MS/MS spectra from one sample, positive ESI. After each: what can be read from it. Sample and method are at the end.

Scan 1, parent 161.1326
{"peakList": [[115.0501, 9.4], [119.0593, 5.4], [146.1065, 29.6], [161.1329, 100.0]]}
Ion formula probably C12H17+. Elutes at 493 s.

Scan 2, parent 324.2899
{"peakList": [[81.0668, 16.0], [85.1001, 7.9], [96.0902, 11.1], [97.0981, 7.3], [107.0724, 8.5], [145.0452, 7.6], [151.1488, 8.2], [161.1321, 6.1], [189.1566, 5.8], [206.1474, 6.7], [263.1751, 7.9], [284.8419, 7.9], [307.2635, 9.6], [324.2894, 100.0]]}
Ion formula probably C20H38NO2+. Elutes at 494 s.

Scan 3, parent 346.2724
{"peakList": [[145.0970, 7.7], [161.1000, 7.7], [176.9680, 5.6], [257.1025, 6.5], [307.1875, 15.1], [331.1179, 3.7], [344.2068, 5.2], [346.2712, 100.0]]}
Ion formula probably C20H37NNaO2+. Another ion of the same compound would help confirm this. Elutes at 494 s.

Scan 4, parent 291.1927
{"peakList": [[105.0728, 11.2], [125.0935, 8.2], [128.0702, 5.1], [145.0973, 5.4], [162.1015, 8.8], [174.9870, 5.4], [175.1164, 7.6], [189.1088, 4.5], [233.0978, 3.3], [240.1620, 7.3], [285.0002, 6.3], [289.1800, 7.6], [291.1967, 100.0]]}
Ion formula probably C18H27O3+. May be an in-source fragment. Elutes at 500 s.

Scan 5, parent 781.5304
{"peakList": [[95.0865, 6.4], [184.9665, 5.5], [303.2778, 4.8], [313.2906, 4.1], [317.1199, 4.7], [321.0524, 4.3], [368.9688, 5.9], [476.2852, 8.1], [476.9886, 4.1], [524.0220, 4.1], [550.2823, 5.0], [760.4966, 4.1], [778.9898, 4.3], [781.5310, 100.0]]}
By mass alone: 95.0865 C7H11+. Elutes at 502 s.

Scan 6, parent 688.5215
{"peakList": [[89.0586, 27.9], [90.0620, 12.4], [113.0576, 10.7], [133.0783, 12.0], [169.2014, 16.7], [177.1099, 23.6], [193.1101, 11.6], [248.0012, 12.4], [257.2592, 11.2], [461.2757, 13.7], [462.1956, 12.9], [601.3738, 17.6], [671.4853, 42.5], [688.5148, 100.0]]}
Ion formula probably C34H74NO12+. The call may need more than this one scan. Elutes at 503 s.

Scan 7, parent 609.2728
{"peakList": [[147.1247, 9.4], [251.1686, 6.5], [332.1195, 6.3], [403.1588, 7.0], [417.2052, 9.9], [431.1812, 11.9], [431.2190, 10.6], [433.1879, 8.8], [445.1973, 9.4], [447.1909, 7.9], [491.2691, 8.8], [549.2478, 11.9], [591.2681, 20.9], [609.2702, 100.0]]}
Neutral losses: C2H4O2 to 549.2478. By mass alone: 147.1247 C5H15N4O+. Elutes at 519 s.

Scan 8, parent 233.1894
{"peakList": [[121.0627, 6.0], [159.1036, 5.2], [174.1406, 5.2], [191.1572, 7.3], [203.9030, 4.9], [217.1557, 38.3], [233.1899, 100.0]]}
Ion formula probably C16H25O+. This scan alone may not settle the call. Elutes at 522 s.

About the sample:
Source: Citrus sinensis
Acquired on: maXis 4G
Study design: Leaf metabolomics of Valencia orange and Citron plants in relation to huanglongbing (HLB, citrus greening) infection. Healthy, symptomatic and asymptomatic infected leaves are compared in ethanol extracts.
Material: leaf
Strain: Valencia orange
Extract: ethanol
Dataset: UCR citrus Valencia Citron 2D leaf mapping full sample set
